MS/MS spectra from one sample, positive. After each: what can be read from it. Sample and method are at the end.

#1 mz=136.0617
{"mzs": [87.9685,119.0355,136.0618], "intensities": [942,1477,9999], "assignment": ["","C5H3N4+ loss of NH3","precursor"]}
Interpretation: Composition C5H6N5+; not identified further. This scan alone may not settle the call. It comes off at 17.7 min. Collision energy 50.

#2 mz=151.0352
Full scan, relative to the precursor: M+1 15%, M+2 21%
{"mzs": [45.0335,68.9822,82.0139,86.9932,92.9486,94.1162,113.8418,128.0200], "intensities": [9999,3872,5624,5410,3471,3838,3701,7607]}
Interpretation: Likely magnesium adduct ion: MgC5H7N2O2+. It comes off at 17.7 min. Collision energy 50.

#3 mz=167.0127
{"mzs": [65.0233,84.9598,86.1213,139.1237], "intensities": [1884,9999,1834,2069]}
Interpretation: Likely calcium adduct ion: CaC5H7N2O2+. This scan alone may not settle the call. The spectrum may be mixed. It comes off at 17.7 min. Collision energy 50.

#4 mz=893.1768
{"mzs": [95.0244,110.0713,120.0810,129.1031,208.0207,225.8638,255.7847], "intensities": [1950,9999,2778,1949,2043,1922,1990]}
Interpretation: Low-mass fragments fit 120.0810 C8H10N+, 110.0713 C5H8N3+. The spectrum may be mixed. It comes off at 17.6 min. Collision energy 50.

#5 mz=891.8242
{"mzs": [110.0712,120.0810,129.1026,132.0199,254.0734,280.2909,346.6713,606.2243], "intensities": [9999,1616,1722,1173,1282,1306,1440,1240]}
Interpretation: Low-mass fragments fit 129.1026 C6H13N2O+, 120.0810 C8H10N+, 110.0712 C5H8N3+. It comes off at 17.5 min. Collision energy 50.

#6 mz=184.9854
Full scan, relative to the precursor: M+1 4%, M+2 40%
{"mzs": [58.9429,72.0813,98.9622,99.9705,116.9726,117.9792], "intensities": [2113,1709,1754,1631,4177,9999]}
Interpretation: Reads as inorganic or metal-containing ion. It comes off at 17.7 min. Collision energy 50.

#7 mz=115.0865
{"mzs": [44.0494,55.0542,70.0651,72.0807,87.0919,98.0966], "intensities": [289,2486,774,9999,223,596], "assignment": ["","C4H7+ loss of CH4N2O","C4H8N+ loss of CH3NO","C4H10N+ loss of HNCO","",""]}
Interpretation: Likely formula C5H10N2O ([M+H]+, ion C5H11N2O+). The spectrum may be mixed. It comes off at 17.7 min. Collision energy 50.

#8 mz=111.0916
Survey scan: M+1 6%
{"mzs": [43.0541,70.0651,111.0916], "intensities": [131,2020,9999], "assignment": ["C3H7+ loss of C3H4N2","C4H8N+ loss of C2H3N","precursor"]}
Interpretation: Composition C6H11N2+; not identified further. This scan alone may not settle the call. It comes off at 17.7 min. Collision energy 50.

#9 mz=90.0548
{"mzs": [44.0494,61.9328,72.0809], "intensities": [9999,1074,2983], "assignment": ["C2H6N+ loss of CH2O2","",""]}
Interpretation: Likely formula C3H7NO2 ([M+H]+, ion C3H8NO2+). It comes off at 17.7 min. Collision energy 50.
Structure candidates for C3H7NO2 [M+H]+, most likely first: Alanine, CC(N)C(=O)O, p=30%; Sarcosine, CNCC(=O)O, p=3%; something else, p=67%

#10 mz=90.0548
{"mzs": [44.0494,49.0197,72.0808], "intensities": [9999,1088,5244], "assignment": ["C2H6N+ loss of CH2O2","",""]}
Interpretation: Likely formula C3H7NO2 ([M+H]+, ion C3H8NO2+). It comes off at 17.6 min. Collision energy 50.
Structure candidates for C3H7NO2 [M+H]+, most likely first: Alanine, CC(N)C(=O)O, p=14%; Sarcosine, CNCC(=O)O, p=4%; something else, p=82%

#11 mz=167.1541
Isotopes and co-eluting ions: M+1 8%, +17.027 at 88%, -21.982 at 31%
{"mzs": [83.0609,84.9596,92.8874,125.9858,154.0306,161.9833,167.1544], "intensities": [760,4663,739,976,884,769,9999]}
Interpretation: Ion formula probably C10H19N2+. This scan alone may not settle the call. It comes off at 17.6 min. Collision energy 50.

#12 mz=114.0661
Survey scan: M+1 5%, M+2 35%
{"mzs": [43.0178,44.0494,58.0651,68.0496,72.0808,86.0601,86.0717,93.0266,114.0660], "intensities": [565,9506,1255,403,2627,658,1024,548,9999], "assignment": ["C2H3O+ loss of C2H5N3","C2H6N+ loss of C2H2N2O","C3H8N+ loss of CN2O","","","","C3H8N3+ loss of CO","","precursor"]}
Interpretation: [M+H]+ of C4H7N3O, probably Creatinine, CN1CC(=O)NC1=N. Likely class: Carboxylic acids and derivatives. It comes off at 17.6 min. Collision energy 50.
Structure candidates for C4H7N3O [M+H]+, most likely first: Creatinine, CN1CC(=O)NC1=N, p=87%; something else, p=13%

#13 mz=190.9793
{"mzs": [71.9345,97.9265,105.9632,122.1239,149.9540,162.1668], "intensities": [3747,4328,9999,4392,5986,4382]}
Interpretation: Reads as inorganic or metal-containing ion. It comes off at 17.7 min. Collision energy 50.

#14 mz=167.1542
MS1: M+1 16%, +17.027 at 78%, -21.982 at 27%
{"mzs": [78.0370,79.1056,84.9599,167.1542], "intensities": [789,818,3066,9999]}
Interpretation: Ion formula probably C10H19N2+. This scan alone may not settle the call. It comes off at 17.7 min. Collision energy 50.

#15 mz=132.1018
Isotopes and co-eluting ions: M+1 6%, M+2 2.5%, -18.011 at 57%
{"mzs": [44.0494,45.9516,69.0700,86.0963,132.1019], "intensities": [1418,533,961,9999,746], "assignment": ["C2H6N+ loss of C4H8O2","","C5H9+ loss of CH5NO2","C5H12N+ loss of CH2O2","precursor"]}
Interpretation: Likely Leucine, CC(C)CC(N)C(=O)O or a close isomer (C6H13NO2, [M+H]+). Likely class: Carboxylic acids and derivatives. It comes off at 17.7 min. Collision energy 50.
Structure candidates for C6H13NO2 [M+H]+, most likely first: Leucine, CC(C)CC(N)C(=O)O, p=82%; something else, p=18%

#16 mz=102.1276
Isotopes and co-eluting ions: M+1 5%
{"mzs": [46.0650,57.0694,58.0650,74.0965,102.1276], "intensities": [466,217,511,1231,9999], "assignment": ["C2H8N+ loss of C4H8","C4H9+ loss of C2H7N","C3H8N+ loss of C3H8","C4H12N+ loss of C2H4","precursor"]}
Interpretation: [M+H]+ of C6H15N, probably Triethylamine, CCN(CC)CC. Likely class: Organonitrogen compounds. It comes off at 17.6 min. Collision energy 50.
Structure candidates for C6H15N [M+H]+, most likely first: Triethylamine, CCN(CC)CC, p=71%; something else, p=29%

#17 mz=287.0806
{"mzs": [65.0306,97.0055,177.0676,180.0806], "intensities": [3506,4165,9999,6425], "assignment": ["","CH6O3P+","C7H14O3P+",""]}
Interpretation: [M+H]+ of C9H20O6P2; best candidate, uncertain: CCC1(COP(C)(=O)OC)COP(C)(=O)OC1. This scan alone may not settle the call. It comes off at 17.6 min. Collision energy 50.
Structure candidates for C9H20O6P2 [M+H]+, most likely first: CCC1(COP(C)(=O)OC)COP(C)(=O)OC1, p=58%; something else, p=42%

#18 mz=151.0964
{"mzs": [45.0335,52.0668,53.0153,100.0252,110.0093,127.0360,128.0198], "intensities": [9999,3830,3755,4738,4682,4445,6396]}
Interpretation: Likely formula C6H14O4 ([M+H]+, ion C6H15O4+). Much of the strong signal is not assigned to this ion. The spectrum may be mixed. It comes off at 17.6 min. Collision energy 50.

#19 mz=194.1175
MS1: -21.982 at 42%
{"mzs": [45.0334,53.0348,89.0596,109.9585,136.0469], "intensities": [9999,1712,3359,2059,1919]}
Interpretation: Low-mass fragments fit 89.0596 C4H9O2+, 45.0334 C2H5O+. It comes off at 17.6 min. Collision energy 50.

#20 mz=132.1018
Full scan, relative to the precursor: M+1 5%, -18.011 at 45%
{"mzs": [44.0497,69.0698,86.0964,88.0757], "intensities": [889,961,9999,543], "assignment": ["C2H6N+ loss of C4H8O2","C5H9+ loss of CH5NO2","C5H12N+ loss of CH2O2","C4H10NO+ loss of C2H4O"]}
Interpretation: Likely Leucine, CC(C)CC(N)C(=O)O or a close isomer (C6H13NO2, [M+H]+). Likely class: Carboxylic acids and derivatives. It comes off at 17.6 min. Collision energy 50.
Structure candidates for C6H13NO2 [M+H]+, most likely first: Leucine, CC(C)CC(N)C(=O)O, p=82%; something else, p=18%

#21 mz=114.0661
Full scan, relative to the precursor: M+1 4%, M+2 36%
{"mzs": [43.0178,44.0494,58.0651,68.0496,70.0652,72.0808,75.9936,86.0600,86.0714,86.0966,102.9105,114.0660], "intensities": [731,9735,759,862,667,2541,421,632,624,533,507,9999], "assignment": ["C2H3O+ loss of C2H5N3","C2H6N+ loss of C2H2N2O","C3H8N+ loss of CN2O","","","","","","C3H8N3+ loss of CO","","","precursor"]}
Interpretation: [M+H]+ of C4H7N3O, probably Creatinine, CN1CC(=O)NC1=N. Likely class: Carboxylic acids and derivatives. It comes off at 17.7 min. Collision energy 50.
Structure candidates for C4H7N3O [M+H]+, most likely first: Creatinine, CN1CC(=O)NC1=N, p=87%; something else, p=13%

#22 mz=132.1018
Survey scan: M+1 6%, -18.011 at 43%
{"mzs": [44.0495,69.0696,86.0963,94.0667,104.8470], "intensities": [1038,820,9999,525,425], "assignment": ["C2H6N+ loss of C4H8O2","C5H9+ loss of CH5NO2","C5H12N+ loss of CH2O2","",""]}
Interpretation: Likely Leucine, CC(C)CC(N)C(=O)O or a close isomer (C6H13NO2, [M+H]+). Likely class: Carboxylic acids and derivatives. It comes off at 17.6 min. Collision energy 50.
Structure candidates for C6H13NO2 [M+H]+, most likely first: Leucine, CC(C)CC(N)C(=O)O, p=82%; something else, p=18%

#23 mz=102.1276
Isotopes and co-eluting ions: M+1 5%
{"mzs": [44.0493,46.0651,58.0650,74.0965,102.1277], "intensities": [208,688,723,1204,9999], "assignment": ["C2H6N+ loss of C4H10","C2H8N+ loss of C4H8","C3H8N+ loss of C3H8","C4H12N+ loss of C2H4","precursor"]}
Interpretation: [M+H]+ of C6H15N, probably Triethylamine, CCN(CC)CC. Likely class: Organonitrogen compounds. It comes off at 17.7 min. Collision energy 50.
Structure candidates for C6H15N [M+H]+, most likely first: Triethylamine, CCN(CC)CC, p=71%; something else, p=29%

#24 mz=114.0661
{"mzs": [43.0180,44.0494,58.0653,70.0652,72.0807,86.0601,86.0713,114.0659], "intensities": [726,9999,731,835,2106,919,690,9809], "assignment": ["C2H3O+ loss of C2H5N3","C2H6N+ loss of C2H2N2O","C3H8N+ loss of CN2O","","","","C3H8N3+ loss of CO","precursor"]}
Interpretation: [M+H]+ of C4H7N3O, probably Creatinine, CN1CC(=O)NC1=N. Likely class: Carboxylic acids and derivatives. It comes off at 17.6 min. Collision energy 50.
Structure candidates for C4H7N3O [M+H]+, most likely first: Creatinine, CN1CC(=O)NC1=N, p=87%; something else, p=13%

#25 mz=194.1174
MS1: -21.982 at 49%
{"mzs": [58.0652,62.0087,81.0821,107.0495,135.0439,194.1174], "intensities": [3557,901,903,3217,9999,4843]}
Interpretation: Mass differences fit C3H9N to 135.0439. Low-mass fragments fit 58.0652 C3H8N+. It comes off at 17.6 min. Collision energy 50.

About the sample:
Organism or sample type: Homo sapiens (uninfected)
MS platform: Thermo Orbitrap Exploris 240
Health: uninfected
Material: red blood cells
Time: 12 h
Treatment: vehicle (DMSO)
Sample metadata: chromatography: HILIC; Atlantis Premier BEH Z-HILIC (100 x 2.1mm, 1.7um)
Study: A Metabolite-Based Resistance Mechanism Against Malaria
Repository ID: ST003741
